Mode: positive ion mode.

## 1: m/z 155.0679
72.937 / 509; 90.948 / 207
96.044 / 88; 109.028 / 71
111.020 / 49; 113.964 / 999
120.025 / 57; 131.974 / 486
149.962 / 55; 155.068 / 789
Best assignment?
Tentative composition C6H12NaO3+. This ion alone may not settle the call. Much of the strong signal is not assigned to this ion. RT 37 s.

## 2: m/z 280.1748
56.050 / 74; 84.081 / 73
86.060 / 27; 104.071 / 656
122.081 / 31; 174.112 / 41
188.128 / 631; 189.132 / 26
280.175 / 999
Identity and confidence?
Tentative composition C12H26NO6+. This ion alone may not settle the call. Estimated probability 0.85. RT 40 s.
Peaks:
- 56.050: C3H6N+
- 84.081: C5H10N+
- 86.060: C4H8NO+
- 104.071: C4H10NO2+
- 122.081: C4H12NO3+
- 174.112: C8H16NO3+
- 188.128: C9H18NO3+ loss of C3H8O3
- 280.175: C12H26NO6+ precursor

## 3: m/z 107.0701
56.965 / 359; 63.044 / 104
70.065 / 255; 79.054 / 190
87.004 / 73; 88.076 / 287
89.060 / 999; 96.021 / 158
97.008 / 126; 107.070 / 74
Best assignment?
Precursor loses H2O to 89.060. Low-mass fragments fit 89.060 C4H9O2+, 70.065 C4H8N+, 63.044 C2H7O2+. Often a marker: 89.060 (polyethylene glycol unit), 70.065 (proline immonium); isomers are possible. RT 42 s.

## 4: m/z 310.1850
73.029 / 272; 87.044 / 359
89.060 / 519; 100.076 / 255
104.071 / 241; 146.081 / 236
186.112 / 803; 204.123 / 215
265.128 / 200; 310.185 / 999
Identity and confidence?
Tentative composition C13H28NO7+. This ion alone may not settle the call. Estimated probability 0.51. RT 44 s.
Peaks:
- 73.029: C3H5O2+
- 87.044: C4H7O2+
- 89.060: C4H9O2+
- 100.076: C5H10NO+
- 104.071: C4H10NO2+
- 146.081: C6H12NO3+
- 204.123: C9H18NO4+
- 265.128: C11H21O7+ loss of C2H7N
- 310.185: C13H28NO7+ precursor

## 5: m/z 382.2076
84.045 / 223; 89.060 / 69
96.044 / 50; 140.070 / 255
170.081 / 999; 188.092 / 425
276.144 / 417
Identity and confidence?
Candidate ion formulas, none certain: C16H32NO9+ (score 0.77, explains 94%). If C16H32NO9+: assigned ions: 276.144 C12H22NO6+, 188.092 C8H14NO4+, 170.081 C8H12NO3+, 89.060 C4H9O2+. RT 45 s.

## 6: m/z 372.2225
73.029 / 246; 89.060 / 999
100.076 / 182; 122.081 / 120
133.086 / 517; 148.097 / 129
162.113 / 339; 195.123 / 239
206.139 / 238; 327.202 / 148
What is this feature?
The ion is C15H34NO9+. Class: Carboxylic acids and derivatives. A better scan would help confirm this. Estimated probability 0.97. RT 46 s.
Peaks:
- 73.029: C3H5O2+
- 89.060: C4H9O2+
- 162.113: C7H16NO3+
- 195.123: C8H19O5+
- 206.139: C9H20NO4+
- 327.202: C14H31O8+ loss of CH3NO

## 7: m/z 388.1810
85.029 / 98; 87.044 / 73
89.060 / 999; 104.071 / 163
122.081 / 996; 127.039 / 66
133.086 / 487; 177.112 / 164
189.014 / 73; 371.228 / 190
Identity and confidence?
Candidate ion formulas, none certain: C14H30NO11+ (score 0.64, explains 73%). If C14H30NO11+: main product ions: 177.112 C8H17O4+, 127.039 C6H7O3+, 89.060 C4H9O2+, 87.044 C4H7O2+, 85.029 C4H5O2+. RT 48 s.

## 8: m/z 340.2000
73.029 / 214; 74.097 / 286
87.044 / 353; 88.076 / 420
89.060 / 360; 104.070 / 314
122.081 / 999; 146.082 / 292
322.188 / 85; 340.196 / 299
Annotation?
Low-mass fragments fit 146.082 C6H12NO3+, 122.081 C4H12NO3+, 104.070 C4H10NO2+, 89.060 C4H9O2+, 88.076 C4H10NO+, 87.044 C4H7O2+, 74.097 C4H12N+, 73.029 C3H5O2+. Often a marker: 89.060 (polyethylene glycol unit); isomers are possible. RT 48 s.

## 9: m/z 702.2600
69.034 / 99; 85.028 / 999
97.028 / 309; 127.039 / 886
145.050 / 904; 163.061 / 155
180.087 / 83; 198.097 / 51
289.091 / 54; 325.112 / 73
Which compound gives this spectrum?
Candidate ion formulas, none certain: C31H44NO17+ (score 0.87, explains 94%). Top candidate: [M+NH4]+ of C31H40O17. If C31H44NO17+: main product ions: 325.112 C12H21O10+, 289.091 C12H17O8+, 198.097 C6H16NO6+, 180.087 C6H14NO5+, 163.061 C6H11O5+, 145.050 C6H9O4+, 127.039 C6H7O3+, 97.028 C5H5O2+, 85.028 C4H5O2+, 69.034 C4H5O+. RT 54 s.

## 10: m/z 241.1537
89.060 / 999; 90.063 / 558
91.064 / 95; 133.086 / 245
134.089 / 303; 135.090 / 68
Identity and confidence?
Low-mass fragments fit 89.060 C4H9O2+. Often a marker: 89.060 (polyethylene glycol unit); isomers are possible. RT 62 s.

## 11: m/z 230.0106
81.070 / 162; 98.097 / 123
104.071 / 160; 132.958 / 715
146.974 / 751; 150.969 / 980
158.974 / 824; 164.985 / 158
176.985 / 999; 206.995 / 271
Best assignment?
Reads as inorganic or metal-containing ion. Estimated probability 0.80. RT 63 s.

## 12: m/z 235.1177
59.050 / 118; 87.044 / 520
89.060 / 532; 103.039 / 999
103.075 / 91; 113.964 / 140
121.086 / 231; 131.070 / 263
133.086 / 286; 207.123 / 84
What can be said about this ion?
Ion C10H19O6+, likely [M+H]+ of C10H18O6; structure open. Estimated probability 0.71. RT 64 s.
Candidates, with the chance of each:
- O=C1COCCOCCOCCOCCO1 as [M+H]+ (in silico) (0.12)
- O=C(CO)OCCOCCOCCOCCO as [M+H-H2O]+ (0.05)
- other (0.83)
Peaks:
- 59.050: C3H7O+
- 87.044: C4H7O2+
- 89.060: C4H9O2+
- 103.039: C4H7O3+
- 103.075: C5H11O2+
- 121.086: C5H13O3+
- 131.070: C6H11O3+
- 207.123: C9H19O5+ loss of CO

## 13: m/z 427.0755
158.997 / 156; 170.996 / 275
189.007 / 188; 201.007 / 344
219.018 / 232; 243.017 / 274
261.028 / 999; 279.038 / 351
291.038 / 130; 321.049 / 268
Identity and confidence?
Candidate ion formulas, none certain: C11H25O13P2+ (score 0.11, explains 100%). RT 64 s.

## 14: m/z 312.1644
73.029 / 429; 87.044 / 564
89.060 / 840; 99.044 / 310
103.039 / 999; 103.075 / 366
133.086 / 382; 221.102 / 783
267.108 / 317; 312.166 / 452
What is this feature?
Tentative composition C12H26NO8+. Estimated probability 0.60. RT 66 s.
Candidates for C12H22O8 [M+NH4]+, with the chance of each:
- O=C(O)CCOCCOCCOCCOCCC(=O)O (0.19)
- other (0.81)
Peaks:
- 73.029: C3H5O2+
- 87.044: C4H7O2+
- 89.060: C4H9O2+
- 99.044: C5H7O2+
- 103.039: C4H7O3+
- 103.075: C5H11O2+
- 221.102: C9H17O6+ loss of C3H9NO2
- 267.108: C10H19O8+ loss of C2H7N
- 312.166: C12H26NO8+ precursor

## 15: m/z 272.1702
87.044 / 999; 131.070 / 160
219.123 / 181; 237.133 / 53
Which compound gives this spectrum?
Ion C10H26NO7+, likely [M+NH4]+ of C10H22O7; structure open. Estimated probability 0.83. RT 67 s.
Peaks:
- 87.044: C4H7O2+
- 131.070: C6H11O3+
- 219.123: C10H19O5+ loss of 2 H2O + NH3
- 237.133: C10H21O6+ loss of H2O + NH3

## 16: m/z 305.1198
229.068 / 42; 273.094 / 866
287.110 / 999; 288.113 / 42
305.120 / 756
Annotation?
Tentative composition C11H22NaO8+. This ion alone may not settle the call. Estimated probability 0.62. RT 69 s.
Peaks:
- 229.068: C8H14NaO6+ loss of C3H8O2
- 273.094: C10H18NaO7+ loss of CH4O
- 287.110: C11H20NaO7+ loss of H2O
- 305.120: C11H22NaO8+ precursor

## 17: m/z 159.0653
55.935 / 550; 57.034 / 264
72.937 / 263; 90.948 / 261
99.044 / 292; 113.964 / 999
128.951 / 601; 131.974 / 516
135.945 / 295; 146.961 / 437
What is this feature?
Tentative composition C7H11O4+. A better scan would help confirm this. Much of the strong signal is not assigned to this ion. RT 69 s.

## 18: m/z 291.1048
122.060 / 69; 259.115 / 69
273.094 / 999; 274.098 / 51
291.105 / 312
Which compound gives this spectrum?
Tentative composition C10H20NaO8+. This ion alone may not settle the call. Estimated probability 0.84. RT 72 s.
Peaks:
- 273.094: C10H18NaO7+ loss of H2O
- 291.105: C10H20NaO8+ precursor

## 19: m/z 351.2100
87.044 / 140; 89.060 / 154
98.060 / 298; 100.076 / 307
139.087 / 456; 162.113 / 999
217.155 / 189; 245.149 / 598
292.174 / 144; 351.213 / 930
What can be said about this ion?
Low-mass fragments fit 139.087 C7H11N2O+, 100.076 C5H10NO+, 89.060 C4H9O2+, 87.044 C4H7O2+. Often a marker: 89.060 (polyethylene glycol unit); isomers are possible. RT 73 s.

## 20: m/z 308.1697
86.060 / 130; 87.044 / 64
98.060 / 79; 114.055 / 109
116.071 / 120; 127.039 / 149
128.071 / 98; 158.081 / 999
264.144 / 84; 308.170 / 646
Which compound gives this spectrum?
Tentative composition C13H26NO7+. The call may need more than this one scan. Estimated probability 0.61. RT 74 s.
Peaks:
- 86.060: C4H8NO+
- 87.044: C4H7O2+
- 98.060: C5H8NO+
- 114.055: C5H8NO2+
- 116.071: C5H10NO2+
- 127.039: C6H7O3+
- 128.071: C6H10NO2+
- 158.081: C7H12NO3+
- 264.144: C11H22NO6+ loss of C2H4O
- 308.170: C13H26NO7+ precursor

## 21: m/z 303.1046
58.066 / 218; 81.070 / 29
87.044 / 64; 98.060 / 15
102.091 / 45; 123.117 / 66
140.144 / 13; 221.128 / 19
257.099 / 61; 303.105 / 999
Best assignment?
Tentative composition C9H15N6O6+. May be an in-source fragment. Estimated probability 0.65. RT 75 s.
Peaks:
- 58.066: C3H8N+
- 87.044: C4H7O2+
- 98.060: C5H8NO+
- 102.091: C5H12NO+
- 257.099: C8H13N6O4+ loss of CH2O2
- 303.105: C9H15N6O6+ precursor

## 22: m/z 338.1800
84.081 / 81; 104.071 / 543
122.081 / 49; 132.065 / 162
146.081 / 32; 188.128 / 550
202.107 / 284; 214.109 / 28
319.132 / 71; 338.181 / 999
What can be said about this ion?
Tentative composition C14H28NO8+. This ion alone may not settle the call. Estimated probability 0.51. RT 77 s.
Peaks:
- 84.081: C5H10N+
- 104.071: C4H10NO2+
- 122.081: C4H12NO3+
- 132.065: C5H10NO3+
- 146.081: C6H12NO3+
- 188.128: C9H18NO3+
- 202.107: C9H16NO4+
- 338.181: C14H28NO8+ precursor

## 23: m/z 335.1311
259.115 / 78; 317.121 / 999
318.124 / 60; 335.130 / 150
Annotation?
Ion C12H24NaO9+, likely [M+Na]+ of C12H24O9; structure open. This ion alone may not settle the call. Estimated probability 0.80. RT 78 s.
Peaks:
- 259.115: C10H20NaO6+ loss of C2H4O3
- 317.121: C12H22NaO8+ loss of H2O
- 335.130: C12H24NaO9+ precursor

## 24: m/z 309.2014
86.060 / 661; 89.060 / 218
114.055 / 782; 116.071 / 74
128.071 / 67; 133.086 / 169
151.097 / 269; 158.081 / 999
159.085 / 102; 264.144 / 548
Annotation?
Tentative composition C13H29N2O6+. Estimated probability 0.68. RT 78 s.
Peaks:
- 86.060: C4H8NO+
- 89.060: C4H9O2+
- 114.055: C5H8NO2+
- 116.071: C5H10NO2+
- 128.071: C6H10NO2+
- 151.097: C6H15O4+
- 158.081: C7H12NO3+
- 264.144: C11H22NO6+ loss of C2H7N

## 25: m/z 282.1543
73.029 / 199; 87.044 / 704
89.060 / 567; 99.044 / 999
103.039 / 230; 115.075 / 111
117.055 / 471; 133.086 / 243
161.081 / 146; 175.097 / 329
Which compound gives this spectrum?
Ion C11H24NO7+, likely [M+NH4]+ of C11H20O7; structure open. Estimated probability 0.84. RT 84 s.
Candidates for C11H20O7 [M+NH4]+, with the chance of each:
- C=C(OCCOCCOCCOCCO)C(=O)O (0.16)
- OCCOCCOCCOCCOC1OC2OC12 (0.03)
- CC(=O)C(=O)OCCOCCOCCOCCO (in silico) (0.03)
- other (0.78)
Peaks:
- 73.029: C3H5O2+
- 87.044: C4H7O2+
- 89.060: C4H9O2+
- 99.044: C5H7O2+
- 103.039: C4H7O3+
- 115.075: C6H11O2+
- 117.055: C5H9O3+
- 161.081: C7H13O4+
- 175.097: C8H15O4+

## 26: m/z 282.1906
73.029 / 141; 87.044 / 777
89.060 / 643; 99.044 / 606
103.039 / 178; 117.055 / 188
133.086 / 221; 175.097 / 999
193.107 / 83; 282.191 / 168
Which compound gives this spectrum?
Tentative composition C12H28NO6+. Estimated probability 0.88. RT 85 s.
Candidates, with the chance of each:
- 18-Crown-6, C1COCCOCCOCCOCCOCCO1 as [M+NH4]+ (0.20)
- NCCOCCOCCOCCOCCOCCO as [M+H]+ (0.04)
- other (0.76)
Peaks:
- 73.029: C3H5O2+
- 87.044: C4H7O2+
- 89.060: C4H9O2+
- 99.044: C5H7O2+
- 103.039: C4H7O3+
- 117.055: C5H9O3+
- 193.107: C8H17O5+ loss of C4H11NO
- 282.191: C12H28NO6+ precursor

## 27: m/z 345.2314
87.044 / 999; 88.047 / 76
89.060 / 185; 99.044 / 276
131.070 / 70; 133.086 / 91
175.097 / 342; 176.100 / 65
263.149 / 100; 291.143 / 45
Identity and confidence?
Tentatively heptaethylene glycol, OCCOCCOCCOCCOCCOCCOCCO (C14H30O8, [M+NH4]+). The selected precursor is its M+1 isotope peak. Estimated probability 0.51. RT 88 s.

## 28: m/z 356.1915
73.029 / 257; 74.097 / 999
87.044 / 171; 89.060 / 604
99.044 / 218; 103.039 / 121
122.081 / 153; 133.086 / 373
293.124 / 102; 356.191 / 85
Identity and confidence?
Tentative composition C14H30NO9+. Estimated probability 0.77. RT 88 s.
Peaks:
- 73.029: C3H5O2+
- 87.044: C4H7O2+
- 89.060: C4H9O2+
- 99.044: C5H7O2+
- 103.039: C4H7O3+
- 293.124: C12H21O8+ loss of C2H9NO
- 356.191: C14H30NO9+ precursor

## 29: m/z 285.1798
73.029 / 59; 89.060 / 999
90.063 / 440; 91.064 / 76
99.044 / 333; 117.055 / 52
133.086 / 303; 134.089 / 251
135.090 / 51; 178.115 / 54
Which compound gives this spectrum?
Low-mass fragments fit 117.055 C5H9O3+, 99.044 C5H7O2+, 89.060 C4H9O2+, 73.029 C3H5O2+. Often a marker: 89.060 (polyethylene glycol unit); isomers are possible. RT 90 s.

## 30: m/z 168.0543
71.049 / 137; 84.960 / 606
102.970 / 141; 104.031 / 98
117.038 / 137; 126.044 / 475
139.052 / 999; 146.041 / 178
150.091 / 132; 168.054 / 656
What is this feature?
Reads as metal adduct ion. Estimated probability 0.57. RT 92 s.

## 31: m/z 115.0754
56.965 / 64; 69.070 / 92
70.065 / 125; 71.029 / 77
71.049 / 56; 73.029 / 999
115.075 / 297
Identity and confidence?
Precursor loses C3H6 to 73.029. Low-mass fragments fit 73.029 C3H5O2+, 71.049 C4H7O+, 70.065 C4H8N+, 69.070 C5H9+. RT 94 s.

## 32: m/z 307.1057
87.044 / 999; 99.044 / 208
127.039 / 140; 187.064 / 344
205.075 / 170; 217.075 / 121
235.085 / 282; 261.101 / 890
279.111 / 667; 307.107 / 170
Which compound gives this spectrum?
Candidate ion formulas, none certain: C10H19N4O5S+ (score 0.15, explains 97%). Precursor loses CO to 279.111, CH2O2 to 261.101. Low-mass fragments fit 127.039 C6H7O3+, 99.044 C5H7O2+, 87.044 C4H7O2+. RT 99 s.

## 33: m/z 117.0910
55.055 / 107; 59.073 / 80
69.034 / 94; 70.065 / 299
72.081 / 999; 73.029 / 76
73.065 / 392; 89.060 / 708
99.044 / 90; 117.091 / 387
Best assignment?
Precursor loses C2H4 to 89.060. Low-mass fragments fit 89.060 C4H9O2+, 73.065 C4H9O+, 73.029 C3H5O2+, 72.081 C4H10N+, 70.065 C4H8N+, 55.055 C4H7+. Often a marker: 89.060 (polyethylene glycol unit), 70.065 (proline immonium); isomers are possible. RT 106 s.

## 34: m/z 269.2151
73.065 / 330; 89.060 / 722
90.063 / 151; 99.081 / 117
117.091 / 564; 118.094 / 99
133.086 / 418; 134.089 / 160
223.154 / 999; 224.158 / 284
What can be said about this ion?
Ion C12H30NO5+, likely [M+NH4]+ of C12H26O5; structure open. The selected precursor is its M+1 isotope peak. Estimated probability 0.73. RT 106 s.

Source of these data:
Source given for the study: environmental samples
MS platform: Q Exactive
Study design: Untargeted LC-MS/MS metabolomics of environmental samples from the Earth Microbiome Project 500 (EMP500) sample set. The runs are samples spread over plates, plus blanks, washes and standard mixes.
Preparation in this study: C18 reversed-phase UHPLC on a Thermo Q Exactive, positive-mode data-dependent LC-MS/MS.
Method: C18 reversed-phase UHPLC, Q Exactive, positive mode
Dataset: EMP 500 Metabolomics
